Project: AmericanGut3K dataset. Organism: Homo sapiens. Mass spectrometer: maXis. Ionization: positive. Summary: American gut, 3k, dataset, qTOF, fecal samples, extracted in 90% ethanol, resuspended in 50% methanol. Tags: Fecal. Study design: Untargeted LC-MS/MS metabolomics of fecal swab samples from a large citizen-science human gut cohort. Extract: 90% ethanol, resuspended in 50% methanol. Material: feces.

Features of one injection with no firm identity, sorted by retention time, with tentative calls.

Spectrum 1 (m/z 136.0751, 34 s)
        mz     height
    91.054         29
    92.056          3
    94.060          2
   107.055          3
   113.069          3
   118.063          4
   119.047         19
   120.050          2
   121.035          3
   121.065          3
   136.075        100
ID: The ion is C8H10NO+. A better scan would help confirm this.

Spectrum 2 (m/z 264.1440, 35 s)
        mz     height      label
    86.096         21 C5H12N+ (loss of C6H10O6)
   122.070          6
   128.105          3
   131.057         12
   132.102         45 C6H14NO2+ (loss of C5H8O4)
   137.110          3
   150.060          3
   182.116          9
   200.129         51
   201.131          9
   210.110          3
   218.140         13
   219.140          5
   228.124         30
   229.124          5
   246.134        100 C11H20NO5+ (loss of H2O)
   247.134         11
   264.144         22 C11H22NO6+ (precursor)
ID: Likely formula C11H21NO6 ([M+H]+, ion C11H22NO6+). Class: Carboxylic acids and derivatives. A better scan would help confirm this. Estimated probability 0.92.
Structure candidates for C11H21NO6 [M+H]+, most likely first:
- CC(C)CC(NCC(=O)C(O)C(O)CO)C(=O)O: 0.17
- CC(C)CC(NCC1(O)OCC(O)C1O)C(=O)O (in silico): 0.05
- other: 0.78

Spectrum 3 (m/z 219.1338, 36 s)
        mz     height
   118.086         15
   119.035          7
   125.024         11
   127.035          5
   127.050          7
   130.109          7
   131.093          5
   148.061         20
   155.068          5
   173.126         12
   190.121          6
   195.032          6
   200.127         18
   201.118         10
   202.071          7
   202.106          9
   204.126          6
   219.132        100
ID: Likely formula C9H18N2O4 ([M+H]+, ion C9H19N2O4+).

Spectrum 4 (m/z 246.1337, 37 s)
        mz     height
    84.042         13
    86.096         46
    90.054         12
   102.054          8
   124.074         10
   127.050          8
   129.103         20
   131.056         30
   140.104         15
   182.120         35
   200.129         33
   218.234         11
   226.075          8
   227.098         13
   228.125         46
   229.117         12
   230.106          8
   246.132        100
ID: Likely formula C11H19NO5 ([M+H]+, ion C11H20NO5+).

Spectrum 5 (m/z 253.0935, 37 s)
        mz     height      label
    80.947          4
   120.040          4
   121.064          5 C8H9O+ (loss of C2H4N4O3)
   127.048          9
   137.046        100 C5H5N4O+ (loss of C5H8O3)
   138.045          4
   139.050          4
   141.076          5 C5H9N4O+ (loss of C5H4O3)
   160.084          6
   169.067          4
   175.061          4
   192.107          6
   206.123          7
   229.013          5
   230.024          4
   247.026          4
   247.956          4
   253.093         71 C10H13N4O4+ (precursor)
ID: Likely formula C10H12N4O4 ([M+H]+, ion C10H13N4O4+). Estimated probability 0.86.
Structure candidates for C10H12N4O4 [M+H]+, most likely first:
- Deoxyinosine, O=c1[nH]cnc2c1ncn2C1CC(O)C(CO)O1: 0.12
- O=c1ncc2ncn(C3CC(O)C(CO)O3)c2[nH]1: 0.05
- O=c1[nH]cnc2c1ncn2C1OC(CO)CC1O: 0.04
- other: 0.79

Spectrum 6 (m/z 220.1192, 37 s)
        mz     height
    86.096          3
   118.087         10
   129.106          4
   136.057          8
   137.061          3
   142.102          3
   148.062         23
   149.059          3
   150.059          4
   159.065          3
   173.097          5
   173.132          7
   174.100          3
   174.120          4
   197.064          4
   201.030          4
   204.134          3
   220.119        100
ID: The ion is C10H14N5O+. A better scan would help confirm this.

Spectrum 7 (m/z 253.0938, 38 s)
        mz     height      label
    99.043          5
   121.039          5 C6H5N2O+ (loss of C4H8N2O3)
   127.050         13 C5H7N2O2+ (loss of C5H6N2O2)
   128.055          4
   129.056          5
   133.093          7
   137.046        100 C5H5N4O+ (loss of C5H8O3)
   161.072          8
   165.063          5
   206.115          8
   207.113          5
   210.071          6
   221.053          7
   229.010         11
   230.907          6
   235.084          5
   247.024          8
   253.091         57 C10H13N4O4+ (precursor)
ID: [M+H]+ of C10H12N4O4; a weak lead is Deoxyinosine, O=c1[nH]cnc2c1ncn2C1CC(O)C(CO)O1 or something close to it. Class: Purine nucleosides. Estimated probability 0.56.
Structure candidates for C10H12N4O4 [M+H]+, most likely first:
- Deoxyinosine, O=c1[nH]cnc2c1ncn2C1CC(O)C(CO)O1: 0.21
- O=c1[nH]cnc2ncn(C3CC(O)C(CO)O3)c12: 0.06
- O=c1[nH]cnc2c1ncn2C1OC(CO)CC1O: 0.04
- O=c1[nH]cnc2c1ncn2C1COC(CO)C1O: 0.04
- other: 0.65

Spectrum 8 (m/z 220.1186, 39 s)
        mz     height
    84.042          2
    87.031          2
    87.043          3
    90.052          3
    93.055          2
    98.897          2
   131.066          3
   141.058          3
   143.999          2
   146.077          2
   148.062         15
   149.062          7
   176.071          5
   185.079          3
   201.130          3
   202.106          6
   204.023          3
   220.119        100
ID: The ion is C10H14N5O+. A better scan would help confirm this.

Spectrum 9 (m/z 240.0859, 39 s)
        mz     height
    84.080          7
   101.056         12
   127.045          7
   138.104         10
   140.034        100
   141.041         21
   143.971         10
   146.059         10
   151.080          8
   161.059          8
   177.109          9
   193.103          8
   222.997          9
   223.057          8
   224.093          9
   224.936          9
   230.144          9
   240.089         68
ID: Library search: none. Formula candidates: C11H14NO5+ 0.86. If right, neutral C11H13NO5, [M+H]+. Assuming C11H14NO5+: peaks explained: 161.059 C10H9O2+, 146.059 C9H8NO+, 140.034 C6H6NO3+, 84.080 C5H10N+.

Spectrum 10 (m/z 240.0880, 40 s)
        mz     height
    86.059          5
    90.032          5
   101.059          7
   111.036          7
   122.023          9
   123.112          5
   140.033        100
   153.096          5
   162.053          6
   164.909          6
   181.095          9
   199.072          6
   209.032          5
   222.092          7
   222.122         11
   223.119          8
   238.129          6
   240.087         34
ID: Best ion formula, uncertain: C11H14NO5+. A better scan would help confirm this. Some main peaks are unassigned, so the spectrum may be mixed.

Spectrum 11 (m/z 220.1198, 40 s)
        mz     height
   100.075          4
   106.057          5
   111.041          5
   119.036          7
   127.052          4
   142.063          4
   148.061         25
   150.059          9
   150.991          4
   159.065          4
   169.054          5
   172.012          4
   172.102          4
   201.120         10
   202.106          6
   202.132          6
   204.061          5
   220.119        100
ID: The ion is C10H14N5O+. A better scan would help confirm this.

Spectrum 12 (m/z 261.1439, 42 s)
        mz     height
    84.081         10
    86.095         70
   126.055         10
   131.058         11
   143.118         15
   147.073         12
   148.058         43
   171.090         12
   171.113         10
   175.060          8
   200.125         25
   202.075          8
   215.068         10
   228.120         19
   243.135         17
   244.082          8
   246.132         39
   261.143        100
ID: Best ion formula, uncertain: C11H21N2O5+.

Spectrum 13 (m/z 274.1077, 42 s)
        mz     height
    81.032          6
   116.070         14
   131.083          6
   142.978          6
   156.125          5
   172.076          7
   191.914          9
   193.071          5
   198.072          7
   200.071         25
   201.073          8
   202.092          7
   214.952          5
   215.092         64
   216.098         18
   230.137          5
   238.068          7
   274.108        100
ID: Likely formula C15H15NO4 ([M+H]+, ion C15H16NO4+).

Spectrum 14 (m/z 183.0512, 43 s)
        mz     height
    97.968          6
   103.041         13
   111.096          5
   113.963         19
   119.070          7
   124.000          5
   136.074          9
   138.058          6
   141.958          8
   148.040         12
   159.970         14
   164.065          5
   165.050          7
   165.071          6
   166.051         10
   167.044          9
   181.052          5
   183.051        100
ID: Best ion formula, uncertain: C6H7N4O3+. A better scan would help confirm this.

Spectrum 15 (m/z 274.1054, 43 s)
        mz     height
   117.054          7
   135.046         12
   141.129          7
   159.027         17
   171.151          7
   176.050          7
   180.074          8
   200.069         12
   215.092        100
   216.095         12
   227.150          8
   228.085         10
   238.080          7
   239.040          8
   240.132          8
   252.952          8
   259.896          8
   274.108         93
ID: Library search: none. Formula: undetermined. Small ions: 117.054 C5H9O3+.

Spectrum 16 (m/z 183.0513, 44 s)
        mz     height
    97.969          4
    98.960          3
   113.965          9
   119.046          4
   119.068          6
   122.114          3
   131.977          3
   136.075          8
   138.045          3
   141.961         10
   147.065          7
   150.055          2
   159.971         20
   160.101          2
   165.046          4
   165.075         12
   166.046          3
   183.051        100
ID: Best ion formula, uncertain: C6H7N4O3+. A better scan would help confirm this.

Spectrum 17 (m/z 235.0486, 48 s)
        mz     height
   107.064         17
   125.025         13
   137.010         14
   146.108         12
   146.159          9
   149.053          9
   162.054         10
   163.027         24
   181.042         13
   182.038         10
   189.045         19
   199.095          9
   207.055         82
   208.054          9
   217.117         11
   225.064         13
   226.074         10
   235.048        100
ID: Reads as metal adduct ion. A better scan would help confirm this. Estimated probability 0.88.

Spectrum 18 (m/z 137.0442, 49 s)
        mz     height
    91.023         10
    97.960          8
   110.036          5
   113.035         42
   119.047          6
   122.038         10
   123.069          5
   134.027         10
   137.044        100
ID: Likely formula C4H8O5 ([M+H]+, ion C4H9O5+).

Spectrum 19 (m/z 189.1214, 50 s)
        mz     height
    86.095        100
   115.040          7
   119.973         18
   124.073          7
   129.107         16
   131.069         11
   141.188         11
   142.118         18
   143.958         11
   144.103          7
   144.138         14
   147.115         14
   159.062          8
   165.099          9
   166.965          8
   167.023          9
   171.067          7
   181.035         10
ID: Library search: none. Formula: undetermined. Small ions: 86.095 C5H12N+. Possible markers: 86.095 (leucine or isoleucine immonium).

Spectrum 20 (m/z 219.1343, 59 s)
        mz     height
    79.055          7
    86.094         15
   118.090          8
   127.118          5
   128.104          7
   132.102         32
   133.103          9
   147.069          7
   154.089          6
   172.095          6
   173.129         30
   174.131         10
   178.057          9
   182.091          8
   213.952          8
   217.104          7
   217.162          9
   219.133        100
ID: Likely formula C9H18N2O4 ([M+H]+, ion C9H19N2O4+).

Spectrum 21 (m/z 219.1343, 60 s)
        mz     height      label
    86.097          8 C5H12N+ (loss of C4H7NO4)
    87.055          8 C3H7N2O+ (loss of C6H12O3)
    87.099          6
   132.101         38 C6H14NO2+ (loss of C3H5NO2)
   146.033          6
   164.003          5
   164.107          6
   169.048          5
   169.065          6
   171.150          5
   173.127         46 C8H17N2O2+ (loss of CH2O2)
   181.040          6
   182.977          5
   190.080          5
   200.078          6
   201.123         15 C9H17N2O3+ (loss of H2O)
   202.131          6
   219.133        100 C9H19N2O4+ (precursor)
ID: [M+H]+ of C9H18N2O4; a weak lead is Serylleucine, CC(C)CC(NC(=O)C(N)CO)C(=O)O or something close to it. Estimated probability 0.58.
Structure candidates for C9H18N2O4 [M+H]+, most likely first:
- Serylleucine, CC(C)CC(NC(=O)C(N)CO)C(=O)O: 0.43
- CC(C)CC(NC(=O)C(O)CN)C(=O)O: 0.11
- Ser-Ile, CCC(C)C(NC(=O)C(N)CO)C(=O)O: 0.03
- other: 0.43

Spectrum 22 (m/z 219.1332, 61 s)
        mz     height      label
    84.961          6
    86.095         42 C5H12N+ (loss of C4H7NO4)
   105.068          5
   118.088          8
   127.121          6
   128.985          5
   132.102         93 C6H14NO2+ (loss of C3H5NO2)
   133.103          6
   136.080          7
   158.083          9
   172.127          6
   172.143          7
   173.129         81 C8H17N2O2+ (loss of CH2O2)
   174.129          9
   202.121          7
   208.025          9
   217.152         11
   219.134        100 C9H19N2O4+ (precursor)
ID: Likely formula C9H18N2O4 ([M+H]+, ion C9H19N2O4+). A better scan would help confirm this. Estimated probability 0.85.
Structure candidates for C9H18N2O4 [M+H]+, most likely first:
- Serylleucine, CC(C)CC(NC(=O)C(N)CO)C(=O)O: 0.29
- CC(C)CC(NC(=O)C(O)CN)C(=O)O: 0.06
- other: 0.65

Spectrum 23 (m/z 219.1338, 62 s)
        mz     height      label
    86.059          4 C4H8NO+ (loss of C5H11NO3)
    87.100          4
   119.090          6
   132.101         33 C6H14NO2+ (loss of C3H5NO2)
   133.102          4
   143.996          5
   144.100          3
   151.037          4
   173.127         39 C8H17N2O2+ (loss of CH2O2)
   175.112          3
   178.041          4
   188.963          3
   197.011          4
   200.110          3
   201.121          8
   208.073          4
   217.102         12
   219.134        100 C9H19N2O4+ (precursor)
ID: [M+H]+ of C9H18N2O4; a weak lead is Serylleucine, CC(C)CC(NC(=O)C(N)CO)C(=O)O or something close to it. Estimated probability 0.58.
Structure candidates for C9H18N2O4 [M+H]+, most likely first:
- Serylleucine, CC(C)CC(NC(=O)C(N)CO)C(=O)O: 0.22
- CC(C)CC(NC(=O)C(O)CN)C(=O)O: 0.07
- other: 0.71

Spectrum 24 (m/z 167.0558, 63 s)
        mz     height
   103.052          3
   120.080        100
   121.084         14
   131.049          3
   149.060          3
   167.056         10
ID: Best ion formula, uncertain: C6H7N4O2+. This spectrum alone may not be enough to confirm it. Some main peaks are unassigned, so the spectrum may be mixed.

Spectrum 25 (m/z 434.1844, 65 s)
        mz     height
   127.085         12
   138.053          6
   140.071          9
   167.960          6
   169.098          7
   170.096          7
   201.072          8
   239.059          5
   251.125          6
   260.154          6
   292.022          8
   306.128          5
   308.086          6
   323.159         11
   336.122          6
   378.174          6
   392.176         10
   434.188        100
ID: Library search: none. Formula: undetermined. Small ions: 170.096 C12H12N+, 140.071 C7H10NO2+.
